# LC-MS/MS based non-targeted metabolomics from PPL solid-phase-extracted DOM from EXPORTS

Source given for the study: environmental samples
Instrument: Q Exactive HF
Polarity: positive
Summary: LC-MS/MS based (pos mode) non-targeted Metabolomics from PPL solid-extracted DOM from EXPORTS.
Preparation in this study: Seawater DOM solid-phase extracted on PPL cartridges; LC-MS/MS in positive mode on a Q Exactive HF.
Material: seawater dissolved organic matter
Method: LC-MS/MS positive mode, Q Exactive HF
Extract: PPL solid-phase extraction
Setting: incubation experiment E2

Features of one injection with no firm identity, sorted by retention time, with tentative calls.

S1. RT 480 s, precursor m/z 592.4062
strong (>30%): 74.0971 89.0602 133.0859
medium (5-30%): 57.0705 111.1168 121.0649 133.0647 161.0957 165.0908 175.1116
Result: Tentative composition C30H58NO10+. This spectrum alone may not be enough to confirm it. Confidence 0.70.
Peaks:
- 57.0705 C4H9+
- 89.0602 C4H9O2+
- 111.1168 C8H15+
- 121.0649 C8H9O+
- 133.0647 C9H9O+
- 133.0859 C6H13O3+
- 161.0957 C11H13O+
- 165.0908 C10H13O2+
- 175.1116 C12H15O+

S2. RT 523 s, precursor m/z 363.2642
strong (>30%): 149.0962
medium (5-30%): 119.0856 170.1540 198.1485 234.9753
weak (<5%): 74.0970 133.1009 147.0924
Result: Likely formula C21H34N2O3 ([M+H]+, ion C21H35N2O3+). Confidence 0.77.
Peaks:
- 74.0970 C4H12N+
- 119.0856 C9H11+
- 133.1009 C10H13+
- 147.0924 C9H11N2+
- 149.0962 C10H13O+
- 170.1540 C10H20NO+ (loss of C11H15NO2)
Structure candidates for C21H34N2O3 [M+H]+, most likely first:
- COc1ccc(CN2CCN(C3CCOCC3)CC2CCO)c(C)c1C (0.14)
- other (0.86)

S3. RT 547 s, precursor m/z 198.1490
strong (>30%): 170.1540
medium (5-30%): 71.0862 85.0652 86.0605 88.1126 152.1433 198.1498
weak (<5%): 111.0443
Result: [M+H-H2O]+ of C11H21NO3; a weak lead is 6-oxo-6-(pentylamino)hexanoic acid, CCCCCNC(=O)CCCCC(=O)O or something close to it. Confidence 0.51.
Peaks:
- 71.0862 C5H11+ (loss of C6H9NO2)
- 85.0652 C5H9O+ (loss of C6H11NO)
- 86.0605 C4H8NO+ (loss of C7H12O)
- 88.1126 C5H14N+ (loss of C6H6O2)
- 111.0443 C6H7O2+ (loss of C5H13N)
- 152.1433 C10H18N+ (loss of CH2O2)
- 170.1540 C10H20NO+ (loss of CO)
- 198.1498 C11H20NO2+ precursor
Structure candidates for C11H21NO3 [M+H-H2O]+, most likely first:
- 6-oxo-6-(pentylamino)hexanoic acid, CCCCCNC(=O)CCCCC(=O)O (0.24)
- 6-(2-methylbutylamino)-6-oxohexanoic acid, CCC(C)CNC(=O)CCCCC(=O)O (0.16)
- 6-(3-methylbutylamino)-6-oxohexanoic acid, CC(C)CCNC(=O)CCCCC(=O)O (0.05)
- other (0.55)

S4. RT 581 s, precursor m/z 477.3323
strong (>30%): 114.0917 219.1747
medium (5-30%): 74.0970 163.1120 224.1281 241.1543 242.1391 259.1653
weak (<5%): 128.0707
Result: Tentative composition C27H45N2O5+. Confidence 0.59.
Peaks:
- 74.0970 C4H12N+
- 114.0917 C6H12NO+
- 128.0707 C6H10NO2+
- 163.1120 C11H15O+
- 219.1747 C15H23O+
- 224.1281 C12H18NO3+
- 242.1391 C12H20NO4+
- 259.1653 C12H23N2O4+

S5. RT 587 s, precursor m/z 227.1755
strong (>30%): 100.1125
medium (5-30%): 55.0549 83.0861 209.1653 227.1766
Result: [M+H]+ of C12H22N2O2; best candidate, uncertain: 1,8-diazacyclotetradecane-2,7-dione, O=C1CCCCC(=O)NCCCCCCN1. Confidence 0.61.
Peaks:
- 55.0549 C4H7+ (loss of C8H16N2O2)
- 83.0861 C6H11+ (loss of C6H12N2O2)
- 100.1125 C6H14N+ (loss of C6H9NO2)
- 209.1653 C12H21N2O+ (loss of H2O)
- 227.1766 C12H23N2O2+ precursor
Structure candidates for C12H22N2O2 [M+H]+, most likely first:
- 1,8-diazacyclotetradecane-2,7-dione, O=C1CCCCC(=O)NCCCCCCN1 (0.61)
- other (0.39)

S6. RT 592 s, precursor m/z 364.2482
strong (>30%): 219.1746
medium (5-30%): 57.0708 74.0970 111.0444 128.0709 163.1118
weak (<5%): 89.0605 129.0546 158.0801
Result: Likely formula C21H33NO4 ([M+H]+, ion C21H34NO4+). Confidence 0.74.
Peaks:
- 57.0708 C4H9+
- 74.0970 C4H12N+
- 111.0444 C6H7O2+
- 128.0709 C6H10NO2+
- 129.0546 C6H9O3+
- 163.1118 C11H15O+
- 219.1746 C15H23O+ (loss of C6H11NO3)

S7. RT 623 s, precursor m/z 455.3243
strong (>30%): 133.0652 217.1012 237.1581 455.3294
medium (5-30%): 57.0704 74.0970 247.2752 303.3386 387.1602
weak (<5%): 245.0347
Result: Fragments with one fitting formula: 74.0970 C4H12N+, 57.0704 C4H9+. No confident formula. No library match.

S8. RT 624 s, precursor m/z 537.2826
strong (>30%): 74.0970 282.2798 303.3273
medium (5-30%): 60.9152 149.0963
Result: Ion formula C27H46KO8+; adduct and structure open. This ion alone may not settle the call.
